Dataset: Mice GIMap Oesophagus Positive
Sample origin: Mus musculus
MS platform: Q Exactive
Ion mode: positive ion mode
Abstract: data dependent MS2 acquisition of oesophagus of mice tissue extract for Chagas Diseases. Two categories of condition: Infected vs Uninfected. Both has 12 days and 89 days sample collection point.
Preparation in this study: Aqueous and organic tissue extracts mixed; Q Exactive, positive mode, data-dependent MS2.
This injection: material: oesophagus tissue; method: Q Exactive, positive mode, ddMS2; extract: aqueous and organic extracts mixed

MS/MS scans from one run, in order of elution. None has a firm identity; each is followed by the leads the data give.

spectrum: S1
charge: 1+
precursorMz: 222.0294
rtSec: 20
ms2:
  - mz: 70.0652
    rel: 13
    assignment: "C4H8N+"
  - mz: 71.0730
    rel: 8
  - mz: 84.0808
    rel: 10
    assignment: "C5H10N+"
  - mz: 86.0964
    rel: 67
    assignment: "C5H12N+"
  - mz: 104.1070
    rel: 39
    assignment: "C5H14NO+ choline"
  - mz: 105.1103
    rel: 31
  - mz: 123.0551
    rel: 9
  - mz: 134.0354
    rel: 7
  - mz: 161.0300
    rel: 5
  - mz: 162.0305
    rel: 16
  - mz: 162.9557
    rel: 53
    assignment: "C2H5KO4P+"
  - mz: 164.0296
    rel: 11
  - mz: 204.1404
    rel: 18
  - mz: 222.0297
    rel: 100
    assignment: "C5H14KNO4P+ (precursor)"
Annotation: Likely Phosphocholine, C[N+](C)(C)CCOP(=O)([O-])O (C5H14NO4P, [M+K]+). (p = 0.77).
Structure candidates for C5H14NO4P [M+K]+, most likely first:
Phosphocholine, C[N+](C)(C)CCOP(=O)([O-])O: 77%
not listed: 23%

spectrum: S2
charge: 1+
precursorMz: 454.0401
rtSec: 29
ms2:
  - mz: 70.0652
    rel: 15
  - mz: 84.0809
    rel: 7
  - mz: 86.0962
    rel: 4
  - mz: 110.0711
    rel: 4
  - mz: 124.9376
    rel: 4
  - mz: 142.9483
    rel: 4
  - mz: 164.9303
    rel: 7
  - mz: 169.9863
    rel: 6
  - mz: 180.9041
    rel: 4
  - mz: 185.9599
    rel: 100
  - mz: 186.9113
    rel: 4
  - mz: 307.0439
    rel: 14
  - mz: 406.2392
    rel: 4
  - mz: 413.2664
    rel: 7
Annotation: Small ions: 84.0809 C5H10N+, 70.0652 C4H8N+.

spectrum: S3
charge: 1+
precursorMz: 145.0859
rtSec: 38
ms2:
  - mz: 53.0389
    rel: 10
    assignment: "C4H5+"
  - mz: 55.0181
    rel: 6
    assignment: "C3H3O+"
  - mz: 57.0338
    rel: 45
    assignment: "C3H5O+"
  - mz: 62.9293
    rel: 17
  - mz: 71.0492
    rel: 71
    assignment: "C4H7O+"
  - mz: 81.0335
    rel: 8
    assignment: "C5H5O+"
  - mz: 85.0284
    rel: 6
    assignment: "C4H5O2+"
  - mz: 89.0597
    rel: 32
    assignment: "C4H9O2+"
  - mz: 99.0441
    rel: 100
    assignment: "C5H7O2+"
  - mz: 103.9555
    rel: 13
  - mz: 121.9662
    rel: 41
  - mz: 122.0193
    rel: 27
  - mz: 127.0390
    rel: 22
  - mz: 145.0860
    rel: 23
    assignment: "C7H13O3+ (precursor)"
Annotation: Composition C7H13O3+; not identified further. (p = 1.00).
Structure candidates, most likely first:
1-butyrylglycerol, CCCC(=O)OCC(O)CO as [M+H-H2O]+: 21%
3-oxopropyl butanoate, CCCC(=O)OCCC=O as [M+H]+: 3%
not listed: 76%

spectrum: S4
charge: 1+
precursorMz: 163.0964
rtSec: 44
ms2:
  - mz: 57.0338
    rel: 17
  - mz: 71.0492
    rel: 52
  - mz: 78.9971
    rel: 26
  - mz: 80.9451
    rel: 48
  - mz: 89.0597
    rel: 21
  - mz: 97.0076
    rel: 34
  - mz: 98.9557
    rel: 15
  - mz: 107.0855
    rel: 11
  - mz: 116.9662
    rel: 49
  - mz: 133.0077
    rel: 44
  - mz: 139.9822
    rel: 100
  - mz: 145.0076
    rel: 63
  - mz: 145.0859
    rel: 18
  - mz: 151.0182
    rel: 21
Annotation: Composition C7H15O4+; not identified further. Some main peaks are unassigned, so the spectrum may be mixed.

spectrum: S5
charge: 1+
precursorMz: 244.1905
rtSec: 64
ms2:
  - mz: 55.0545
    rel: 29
    assignment: "C4H7+"
  - mz: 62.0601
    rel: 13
    assignment: "C2H8NO+"
  - mz: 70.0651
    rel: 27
    assignment: "C4H8N+"
  - mz: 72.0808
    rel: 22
    assignment: "C4H10N+"
  - mz: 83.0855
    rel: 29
    assignment: "C6H11+"
  - mz: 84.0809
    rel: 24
    assignment: "C5H10N+"
  - mz: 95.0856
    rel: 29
    assignment: "C7H11+"
  - mz: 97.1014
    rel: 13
    assignment: "C7H13+"
  - mz: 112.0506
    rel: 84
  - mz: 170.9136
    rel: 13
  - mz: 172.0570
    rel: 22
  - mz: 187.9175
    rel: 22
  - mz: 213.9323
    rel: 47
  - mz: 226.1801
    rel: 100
    assignment: "C13H24NO2+"
Annotation: C13H26NO3+; most likely C13H25NO3 as [M+H]+. No structure assigned. (p = 0.78)

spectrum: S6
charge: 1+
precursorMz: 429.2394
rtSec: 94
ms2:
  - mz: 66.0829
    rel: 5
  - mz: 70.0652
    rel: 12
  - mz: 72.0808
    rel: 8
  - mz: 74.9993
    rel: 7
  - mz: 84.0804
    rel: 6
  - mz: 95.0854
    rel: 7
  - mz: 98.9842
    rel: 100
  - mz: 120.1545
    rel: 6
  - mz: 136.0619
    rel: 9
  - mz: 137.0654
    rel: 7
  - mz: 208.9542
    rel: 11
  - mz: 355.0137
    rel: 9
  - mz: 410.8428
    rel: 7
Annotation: Small ions: 136.0619 C5H6N5+, 95.0854 C7H11+, 84.0804 C5H10N+, 72.0808 C4H10N+, 70.0652 C4H8N+.

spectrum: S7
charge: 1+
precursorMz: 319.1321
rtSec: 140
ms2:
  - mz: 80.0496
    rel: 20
    assignment: "C5H6N+"
  - mz: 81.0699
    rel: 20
    assignment: "C6H9+"
  - mz: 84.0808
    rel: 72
    assignment: "C5H10N+"
  - mz: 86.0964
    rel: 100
    assignment: "C5H12N+"
  - mz: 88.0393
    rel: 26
    assignment: "C3H6NO2+"
  - mz: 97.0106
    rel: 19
    assignment: "C5H5S+"
  - mz: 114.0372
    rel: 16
    assignment: "C5H8NS+"
  - mz: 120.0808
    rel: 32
    assignment: "C8H10N+"
  - mz: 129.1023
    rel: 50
    assignment: "C6H13N2O+"
  - mz: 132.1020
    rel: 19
    assignment: "C6H14NO2+"
  - mz: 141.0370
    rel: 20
    assignment: "C7H9OS+"
  - mz: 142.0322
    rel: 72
    assignment: "C6H8NOS+"
  - mz: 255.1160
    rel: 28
    assignment: "C12H19N2O2S+"
  - mz: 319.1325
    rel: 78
    assignment: "C13H23N2O5S+ (precursor)"
Annotation: Best ion formula, uncertain: C13H23N2O5S+. (p = 0.65)

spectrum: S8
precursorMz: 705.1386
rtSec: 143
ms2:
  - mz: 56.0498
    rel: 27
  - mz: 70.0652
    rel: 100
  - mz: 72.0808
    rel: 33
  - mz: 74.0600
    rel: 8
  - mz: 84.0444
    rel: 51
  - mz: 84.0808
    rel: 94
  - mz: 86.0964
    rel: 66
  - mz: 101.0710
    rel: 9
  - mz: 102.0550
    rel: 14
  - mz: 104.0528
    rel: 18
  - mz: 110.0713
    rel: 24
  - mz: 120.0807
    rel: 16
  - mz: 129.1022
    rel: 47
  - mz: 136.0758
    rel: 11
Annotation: Small ions: 136.0758 C8H10NO+, 129.1022 C6H13N2O+, 120.0807 C8H10N+, 110.0713 C5H8N3+, 102.0550 C4H8NO2+, 101.0710 C4H9N2O+, 86.0964 C5H12N+, 84.0808 C5H10N+, 84.0444 C4H6NO+, 74.0600 C3H8NO+, 72.0808 C4H10N+, 70.0652 C4H8N+, 56.0498 C3H6N+.

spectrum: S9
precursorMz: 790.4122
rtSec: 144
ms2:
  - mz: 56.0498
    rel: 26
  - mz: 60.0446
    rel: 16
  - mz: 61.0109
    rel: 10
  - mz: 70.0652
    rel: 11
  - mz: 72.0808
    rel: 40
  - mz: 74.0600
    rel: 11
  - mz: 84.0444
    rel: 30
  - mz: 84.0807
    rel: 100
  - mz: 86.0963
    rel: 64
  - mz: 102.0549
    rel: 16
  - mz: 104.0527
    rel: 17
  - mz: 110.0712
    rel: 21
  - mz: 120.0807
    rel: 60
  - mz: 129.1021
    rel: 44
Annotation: Small ions: 129.1021 C6H13N2O+, 120.0807 C8H10N+, 110.0712 C5H8N3+, 102.0549 C4H8NO2+, 86.0963 C5H12N+, 84.0807 C5H10N+, 84.0444 C4H6NO+, 74.0600 C3H8NO+, 72.0808 C4H10N+, 70.0652 C4H8N+, 60.0446 C2H6NO+, 56.0498 C3H6N+.

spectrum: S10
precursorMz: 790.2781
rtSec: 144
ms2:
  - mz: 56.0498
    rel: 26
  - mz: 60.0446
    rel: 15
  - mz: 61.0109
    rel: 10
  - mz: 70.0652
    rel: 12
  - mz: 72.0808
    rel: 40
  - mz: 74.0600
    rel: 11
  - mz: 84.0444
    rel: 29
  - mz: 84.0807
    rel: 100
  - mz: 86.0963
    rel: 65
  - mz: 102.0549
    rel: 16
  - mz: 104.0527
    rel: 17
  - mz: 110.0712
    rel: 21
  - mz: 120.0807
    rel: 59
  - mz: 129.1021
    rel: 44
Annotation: Small ions: 129.1021 C6H13N2O+, 120.0807 C8H10N+, 110.0712 C5H8N3+, 102.0549 C4H8NO2+, 86.0963 C5H12N+, 84.0807 C5H10N+, 84.0444 C4H6NO+, 74.0600 C3H8NO+, 72.0808 C4H10N+, 70.0652 C4H8N+, 60.0446 C2H6NO+, 56.0498 C3H6N+.

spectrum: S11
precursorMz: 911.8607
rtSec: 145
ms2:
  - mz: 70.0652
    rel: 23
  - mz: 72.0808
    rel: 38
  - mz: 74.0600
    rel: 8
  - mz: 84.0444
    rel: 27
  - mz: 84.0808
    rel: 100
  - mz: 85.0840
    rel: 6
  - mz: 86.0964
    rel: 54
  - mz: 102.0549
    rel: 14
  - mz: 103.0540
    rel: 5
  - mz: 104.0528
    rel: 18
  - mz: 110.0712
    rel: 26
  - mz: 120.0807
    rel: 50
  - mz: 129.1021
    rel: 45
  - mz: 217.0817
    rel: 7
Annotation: Small ions: 129.1021 C6H13N2O+, 120.0807 C8H10N+, 110.0712 C5H8N3+, 103.0540 C8H7+, 102.0549 C4H8NO2+, 86.0964 C5H12N+, 84.0808 C5H10N+, 84.0444 C4H6NO+, 74.0600 C3H8NO+, 72.0808 C4H10N+, 70.0652 C4H8N+.

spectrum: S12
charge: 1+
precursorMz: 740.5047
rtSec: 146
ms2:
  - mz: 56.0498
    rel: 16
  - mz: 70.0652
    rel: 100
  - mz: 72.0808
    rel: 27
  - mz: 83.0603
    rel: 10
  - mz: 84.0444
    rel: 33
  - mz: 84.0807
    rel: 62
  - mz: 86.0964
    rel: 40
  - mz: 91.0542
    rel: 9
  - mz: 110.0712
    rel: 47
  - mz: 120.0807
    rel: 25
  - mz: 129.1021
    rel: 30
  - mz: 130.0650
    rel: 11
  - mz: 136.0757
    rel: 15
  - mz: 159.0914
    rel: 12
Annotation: Small ions: 159.0914 C10H11N2+, 136.0757 C8H10NO+, 130.0650 C9H8N+, 129.1021 C6H13N2O+, 120.0807 C8H10N+, 110.0712 C5H8N3+, 91.0542 C7H7+, 86.0964 C5H12N+, 84.0807 C5H10N+, 84.0444 C4H6NO+, 83.0603 C4H7N2+, 72.0808 C4H10N+, 70.0652 C4H8N+, 56.0498 C3H6N+. Candidate ion formulas, none certain: C39H70N3O10+ 0.12.

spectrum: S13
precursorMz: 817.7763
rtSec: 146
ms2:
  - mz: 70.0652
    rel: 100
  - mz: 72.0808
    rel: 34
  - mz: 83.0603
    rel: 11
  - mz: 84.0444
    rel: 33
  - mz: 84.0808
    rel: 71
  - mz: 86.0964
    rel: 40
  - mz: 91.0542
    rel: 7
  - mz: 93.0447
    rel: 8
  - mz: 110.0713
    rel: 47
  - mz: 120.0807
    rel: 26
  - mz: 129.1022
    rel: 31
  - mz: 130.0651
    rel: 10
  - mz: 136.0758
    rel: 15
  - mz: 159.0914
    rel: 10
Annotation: Small ions: 159.0914 C10H11N2+, 136.0758 C8H10NO+, 130.0651 C9H8N+, 129.1022 C6H13N2O+, 120.0807 C8H10N+, 110.0713 C5H8N3+, 93.0447 C5H5N2+, 91.0542 C7H7+, 86.0964 C5H12N+, 84.0808 C5H10N+, 84.0444 C4H6NO+, 83.0603 C4H7N2+, 72.0808 C4H10N+, 70.0652 C4H8N+.

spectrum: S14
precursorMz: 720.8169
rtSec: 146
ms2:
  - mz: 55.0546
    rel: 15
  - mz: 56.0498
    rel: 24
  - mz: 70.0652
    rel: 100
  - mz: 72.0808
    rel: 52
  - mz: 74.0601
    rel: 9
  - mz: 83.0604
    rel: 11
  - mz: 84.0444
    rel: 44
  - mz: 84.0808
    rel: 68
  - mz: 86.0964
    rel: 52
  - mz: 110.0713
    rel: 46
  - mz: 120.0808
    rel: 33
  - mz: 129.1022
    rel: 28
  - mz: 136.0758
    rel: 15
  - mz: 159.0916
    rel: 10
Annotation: Small ions: 159.0916 C10H11N2+, 136.0758 C8H10NO+, 129.1022 C6H13N2O+, 120.0808 C8H10N+, 110.0713 C5H8N3+, 86.0964 C5H12N+, 84.0808 C5H10N+, 84.0444 C4H6NO+, 83.0604 C4H7N2+, 74.0601 C3H8NO+, 72.0808 C4H10N+, 70.0652 C4H8N+, 56.0498 C3H6N+, 55.0546 C4H7+.

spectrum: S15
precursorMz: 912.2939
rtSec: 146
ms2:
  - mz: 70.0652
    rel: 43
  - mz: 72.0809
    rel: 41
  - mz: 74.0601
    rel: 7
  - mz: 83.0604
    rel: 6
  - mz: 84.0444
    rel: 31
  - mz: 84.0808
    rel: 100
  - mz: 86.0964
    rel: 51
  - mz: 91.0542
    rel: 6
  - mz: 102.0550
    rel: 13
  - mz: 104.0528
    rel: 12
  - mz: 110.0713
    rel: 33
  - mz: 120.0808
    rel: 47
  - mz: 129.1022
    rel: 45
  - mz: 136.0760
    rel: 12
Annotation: Small ions: 136.0760 C8H10NO+, 129.1022 C6H13N2O+, 120.0808 C8H10N+, 110.0713 C5H8N3+, 102.0550 C4H8NO2+, 91.0542 C7H7+, 86.0964 C5H12N+, 84.0808 C5H10N+, 84.0444 C4H6NO+, 83.0604 C4H7N2+, 74.0601 C3H8NO+, 72.0809 C4H10N+, 70.0652 C4H8N+.

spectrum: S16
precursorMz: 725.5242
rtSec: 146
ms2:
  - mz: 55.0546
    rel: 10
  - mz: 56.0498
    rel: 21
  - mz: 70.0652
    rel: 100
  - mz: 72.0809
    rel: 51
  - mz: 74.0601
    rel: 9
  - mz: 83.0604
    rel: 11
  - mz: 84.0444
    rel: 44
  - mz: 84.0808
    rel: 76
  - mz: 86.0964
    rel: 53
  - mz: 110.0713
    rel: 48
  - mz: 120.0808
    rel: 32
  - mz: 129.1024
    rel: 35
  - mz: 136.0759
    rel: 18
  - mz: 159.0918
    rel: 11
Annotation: Small ions: 159.0918 C10H11N2+, 136.0759 C8H10NO+, 129.1024 C6H13N2O+, 120.0808 C8H10N+, 110.0713 C5H8N3+, 86.0964 C5H12N+, 84.0808 C5H10N+, 84.0444 C4H6NO+, 83.0604 C4H7N2+, 74.0601 C3H8NO+, 72.0809 C4H10N+, 70.0652 C4H8N+, 56.0498 C3H6N+, 55.0546 C4H7+. Candidate ion formulas, none certain: C47H69N2O4+ 0.16.

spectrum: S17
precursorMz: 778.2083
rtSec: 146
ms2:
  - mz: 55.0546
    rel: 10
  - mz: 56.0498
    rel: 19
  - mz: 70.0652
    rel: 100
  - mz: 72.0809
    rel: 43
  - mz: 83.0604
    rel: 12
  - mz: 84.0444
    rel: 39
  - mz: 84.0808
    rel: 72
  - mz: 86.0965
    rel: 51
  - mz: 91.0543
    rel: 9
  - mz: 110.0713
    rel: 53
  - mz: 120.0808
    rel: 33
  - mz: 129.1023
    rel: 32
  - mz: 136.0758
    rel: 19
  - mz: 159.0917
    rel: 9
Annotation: Small ions: 159.0917 C10H11N2+, 136.0758 C8H10NO+, 129.1023 C6H13N2O+, 120.0808 C8H10N+, 110.0713 C5H8N3+, 91.0543 C7H7+, 86.0965 C5H12N+, 84.0808 C5H10N+, 84.0444 C4H6NO+, 83.0604 C4H7N2+, 72.0809 C4H10N+, 70.0652 C4H8N+, 56.0498 C3H6N+, 55.0546 C4H7+.

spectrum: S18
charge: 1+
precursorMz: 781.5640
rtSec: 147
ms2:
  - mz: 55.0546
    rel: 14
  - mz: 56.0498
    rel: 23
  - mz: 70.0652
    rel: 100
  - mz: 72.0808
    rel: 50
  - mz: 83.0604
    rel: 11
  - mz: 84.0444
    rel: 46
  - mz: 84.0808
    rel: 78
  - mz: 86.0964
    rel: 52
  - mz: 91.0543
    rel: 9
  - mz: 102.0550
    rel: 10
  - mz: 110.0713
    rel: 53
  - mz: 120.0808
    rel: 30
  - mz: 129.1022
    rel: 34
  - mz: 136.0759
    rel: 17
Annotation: Small ions: 136.0759 C8H10NO+, 129.1022 C6H13N2O+, 120.0808 C8H10N+, 110.0713 C5H8N3+, 102.0550 C4H8NO2+, 91.0543 C7H7+, 86.0964 C5H12N+, 84.0808 C5H10N+, 84.0444 C4H6NO+, 83.0604 C4H7N2+, 72.0808 C4H10N+, 70.0652 C4H8N+, 56.0498 C3H6N+, 55.0546 C4H7+.

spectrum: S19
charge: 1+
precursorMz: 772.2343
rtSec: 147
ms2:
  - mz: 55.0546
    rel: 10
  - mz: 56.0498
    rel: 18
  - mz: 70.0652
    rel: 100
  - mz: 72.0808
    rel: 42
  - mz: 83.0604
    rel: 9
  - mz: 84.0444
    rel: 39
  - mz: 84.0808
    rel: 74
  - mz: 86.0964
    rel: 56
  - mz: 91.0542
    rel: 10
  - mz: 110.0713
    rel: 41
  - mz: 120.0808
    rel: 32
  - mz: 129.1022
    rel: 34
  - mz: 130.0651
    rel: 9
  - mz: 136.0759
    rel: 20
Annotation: Small ions: 136.0759 C8H10NO+, 130.0651 C9H8N+, 129.1022 C6H13N2O+, 120.0808 C8H10N+, 110.0713 C5H8N3+, 91.0542 C7H7+, 86.0964 C5H12N+, 84.0808 C5H10N+, 84.0444 C4H6NO+, 83.0604 C4H7N2+, 72.0808 C4H10N+, 70.0652 C4H8N+, 56.0498 C3H6N+, 55.0546 C4H7+.

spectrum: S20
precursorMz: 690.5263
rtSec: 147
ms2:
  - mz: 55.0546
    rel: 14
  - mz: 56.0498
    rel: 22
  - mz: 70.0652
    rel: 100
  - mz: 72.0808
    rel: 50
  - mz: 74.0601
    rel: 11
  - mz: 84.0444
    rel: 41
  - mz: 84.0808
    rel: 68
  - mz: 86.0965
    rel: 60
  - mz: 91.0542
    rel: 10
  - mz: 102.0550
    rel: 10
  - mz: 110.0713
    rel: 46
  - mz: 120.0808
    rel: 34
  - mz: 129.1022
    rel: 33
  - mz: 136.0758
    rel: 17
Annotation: Small ions: 136.0758 C8H10NO+, 129.1022 C6H13N2O+, 120.0808 C8H10N+, 110.0713 C5H8N3+, 102.0550 C4H8NO2+, 91.0542 C7H7+, 86.0965 C5H12N+, 84.0808 C5H10N+, 84.0444 C4H6NO+, 74.0601 C3H8NO+, 72.0808 C4H10N+, 70.0652 C4H8N+, 56.0498 C3H6N+, 55.0546 C4H7+.

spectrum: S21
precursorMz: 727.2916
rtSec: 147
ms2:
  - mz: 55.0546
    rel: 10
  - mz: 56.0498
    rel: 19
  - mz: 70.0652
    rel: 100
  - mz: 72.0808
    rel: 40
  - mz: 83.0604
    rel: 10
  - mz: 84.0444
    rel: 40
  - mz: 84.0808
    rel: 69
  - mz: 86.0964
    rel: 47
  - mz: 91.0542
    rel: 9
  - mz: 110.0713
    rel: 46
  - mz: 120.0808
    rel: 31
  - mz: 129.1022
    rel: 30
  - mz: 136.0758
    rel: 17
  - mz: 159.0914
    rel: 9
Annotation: Small ions: 159.0914 C10H11N2+, 136.0758 C8H10NO+, 129.1022 C6H13N2O+, 120.0808 C8H10N+, 110.0713 C5H8N3+, 91.0542 C7H7+, 86.0964 C5H12N+, 84.0808 C5H10N+, 84.0444 C4H6NO+, 83.0604 C4H7N2+, 72.0808 C4H10N+, 70.0652 C4H8N+, 56.0498 C3H6N+, 55.0546 C4H7+.

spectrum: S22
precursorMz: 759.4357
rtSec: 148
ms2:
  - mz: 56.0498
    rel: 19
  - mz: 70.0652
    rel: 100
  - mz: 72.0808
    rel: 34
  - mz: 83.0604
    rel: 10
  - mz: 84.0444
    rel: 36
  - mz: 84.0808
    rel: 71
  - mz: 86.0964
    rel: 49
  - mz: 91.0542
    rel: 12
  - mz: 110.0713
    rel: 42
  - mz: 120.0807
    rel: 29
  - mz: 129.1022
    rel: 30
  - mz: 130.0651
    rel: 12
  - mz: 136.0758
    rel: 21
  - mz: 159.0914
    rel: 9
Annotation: Small ions: 159.0914 C10H11N2+, 136.0758 C8H10NO+, 130.0651 C9H8N+, 129.1022 C6H13N2O+, 120.0807 C8H10N+, 110.0713 C5H8N3+, 91.0542 C7H7+, 86.0964 C5H12N+, 84.0808 C5H10N+, 84.0444 C4H6NO+, 83.0604 C4H7N2+, 72.0808 C4H10N+, 70.0652 C4H8N+, 56.0498 C3H6N+.

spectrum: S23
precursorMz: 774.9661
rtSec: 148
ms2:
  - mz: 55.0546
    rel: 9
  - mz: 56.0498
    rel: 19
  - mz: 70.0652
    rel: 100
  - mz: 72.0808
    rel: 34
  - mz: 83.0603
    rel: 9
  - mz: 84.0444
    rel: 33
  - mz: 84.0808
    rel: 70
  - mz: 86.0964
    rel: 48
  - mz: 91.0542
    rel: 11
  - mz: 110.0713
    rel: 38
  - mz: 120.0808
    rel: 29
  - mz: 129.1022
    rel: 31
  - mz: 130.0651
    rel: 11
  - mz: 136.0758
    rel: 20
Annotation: Small ions: 136.0758 C8H10NO+, 130.0651 C9H8N+, 129.1022 C6H13N2O+, 120.0808 C8H10N+, 110.0713 C5H8N3+, 91.0542 C7H7+, 86.0964 C5H12N+, 84.0808 C5H10N+, 84.0444 C4H6NO+, 83.0603 C4H7N2+, 72.0808 C4H10N+, 70.0652 C4H8N+, 56.0498 C3H6N+, 55.0546 C4H7+.

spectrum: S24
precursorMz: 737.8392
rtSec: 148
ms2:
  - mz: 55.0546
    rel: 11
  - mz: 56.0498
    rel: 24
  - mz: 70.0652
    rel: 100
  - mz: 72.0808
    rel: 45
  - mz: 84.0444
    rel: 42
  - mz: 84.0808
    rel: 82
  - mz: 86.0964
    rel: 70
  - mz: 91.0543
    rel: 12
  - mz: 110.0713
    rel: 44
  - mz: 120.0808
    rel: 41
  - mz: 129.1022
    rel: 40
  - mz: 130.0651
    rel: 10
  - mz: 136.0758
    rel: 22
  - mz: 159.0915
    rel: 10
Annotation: Small ions: 159.0915 C10H11N2+, 136.0758 C8H10NO+, 130.0651 C9H8N+, 129.1022 C6H13N2O+, 120.0808 C8H10N+, 110.0713 C5H8N3+, 91.0543 C7H7+, 86.0964 C5H12N+, 84.0808 C5H10N+, 84.0444 C4H6NO+, 72.0808 C4H10N+, 70.0652 C4H8N+, 56.0498 C3H6N+, 55.0546 C4H7+.

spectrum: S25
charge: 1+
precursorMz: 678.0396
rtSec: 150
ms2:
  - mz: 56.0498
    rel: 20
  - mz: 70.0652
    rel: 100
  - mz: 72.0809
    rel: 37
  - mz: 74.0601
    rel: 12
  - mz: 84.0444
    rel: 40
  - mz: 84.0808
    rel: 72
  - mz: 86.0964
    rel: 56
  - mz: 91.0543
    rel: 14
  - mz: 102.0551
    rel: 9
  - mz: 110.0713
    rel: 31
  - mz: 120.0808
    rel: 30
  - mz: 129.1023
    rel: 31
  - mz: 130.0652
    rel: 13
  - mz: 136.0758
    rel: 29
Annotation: Small ions: 136.0758 C8H10NO+, 130.0652 C9H8N+, 129.1023 C6H13N2O+, 120.0808 C8H10N+, 110.0713 C5H8N3+, 102.0551 C4H8NO2+, 91.0543 C7H7+, 86.0964 C5H12N+, 84.0808 C5H10N+, 84.0444 C4H6NO+, 74.0601 C3H8NO+, 72.0809 C4H10N+, 70.0652 C4H8N+, 56.0498 C3H6N+.

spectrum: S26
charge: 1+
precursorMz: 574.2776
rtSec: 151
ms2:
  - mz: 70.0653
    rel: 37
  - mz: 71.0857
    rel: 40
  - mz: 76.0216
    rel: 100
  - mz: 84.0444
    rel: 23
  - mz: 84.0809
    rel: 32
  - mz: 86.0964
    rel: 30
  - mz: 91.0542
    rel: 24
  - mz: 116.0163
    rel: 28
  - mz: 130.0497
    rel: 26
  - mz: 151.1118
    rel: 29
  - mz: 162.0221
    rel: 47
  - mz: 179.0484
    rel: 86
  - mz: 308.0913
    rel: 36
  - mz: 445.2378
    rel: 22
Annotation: Small ions: 151.1118 C10H15O+, 130.0497 C5H8NO3+, 91.0542 C7H7+, 86.0964 C5H12N+, 84.0809 C5H10N+, 84.0444 C4H6NO+, 71.0857 C5H11+, 70.0653 C4H8N+.

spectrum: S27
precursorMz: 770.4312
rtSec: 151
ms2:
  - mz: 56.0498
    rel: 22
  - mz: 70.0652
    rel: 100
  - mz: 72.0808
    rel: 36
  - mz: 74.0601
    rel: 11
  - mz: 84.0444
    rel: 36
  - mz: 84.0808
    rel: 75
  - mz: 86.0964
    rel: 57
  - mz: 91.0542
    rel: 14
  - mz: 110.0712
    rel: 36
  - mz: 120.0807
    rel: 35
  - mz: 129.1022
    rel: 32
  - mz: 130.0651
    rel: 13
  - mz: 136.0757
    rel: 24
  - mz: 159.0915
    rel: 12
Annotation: Small ions: 159.0915 C10H11N2+, 136.0757 C8H10NO+, 130.0651 C9H8N+, 129.1022 C6H13N2O+, 120.0807 C8H10N+, 110.0712 C5H8N3+, 91.0542 C7H7+, 86.0964 C5H12N+, 84.0808 C5H10N+, 84.0444 C4H6NO+, 74.0601 C3H8NO+, 72.0808 C4H10N+, 70.0652 C4H8N+, 56.0498 C3H6N+.

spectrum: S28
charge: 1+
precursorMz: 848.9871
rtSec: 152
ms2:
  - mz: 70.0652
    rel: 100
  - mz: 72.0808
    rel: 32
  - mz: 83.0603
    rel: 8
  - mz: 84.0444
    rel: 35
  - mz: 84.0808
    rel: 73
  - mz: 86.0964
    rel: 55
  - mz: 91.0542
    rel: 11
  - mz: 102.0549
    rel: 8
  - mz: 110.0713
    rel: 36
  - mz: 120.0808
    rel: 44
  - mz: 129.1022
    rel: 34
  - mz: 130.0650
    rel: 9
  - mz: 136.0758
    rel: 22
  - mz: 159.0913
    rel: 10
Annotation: Small ions: 159.0913 C10H11N2+, 136.0758 C8H10NO+, 130.0650 C9H8N+, 129.1022 C6H13N2O+, 120.0808 C8H10N+, 110.0713 C5H8N3+, 102.0549 C4H8NO2+, 91.0542 C7H7+, 86.0964 C5H12N+, 84.0808 C5H10N+, 84.0444 C4H6NO+, 83.0603 C4H7N2+, 72.0808 C4H10N+, 70.0652 C4H8N+.

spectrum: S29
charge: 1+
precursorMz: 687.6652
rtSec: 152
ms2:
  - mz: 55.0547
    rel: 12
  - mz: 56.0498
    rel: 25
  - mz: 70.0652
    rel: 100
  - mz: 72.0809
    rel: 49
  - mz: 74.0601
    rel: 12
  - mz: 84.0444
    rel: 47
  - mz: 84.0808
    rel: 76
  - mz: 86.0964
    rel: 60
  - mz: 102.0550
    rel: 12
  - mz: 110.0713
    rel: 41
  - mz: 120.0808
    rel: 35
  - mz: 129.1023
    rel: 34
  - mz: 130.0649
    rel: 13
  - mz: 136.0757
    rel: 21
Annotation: Small ions: 136.0757 C8H10NO+, 130.0649 C9H8N+, 129.1023 C6H13N2O+, 120.0808 C8H10N+, 110.0713 C5H8N3+, 102.0550 C4H8NO2+, 86.0964 C5H12N+, 84.0808 C5H10N+, 84.0444 C4H6NO+, 74.0601 C3H8NO+, 72.0809 C4H10N+, 70.0652 C4H8N+, 56.0498 C3H6N+, 55.0547 C4H7+.
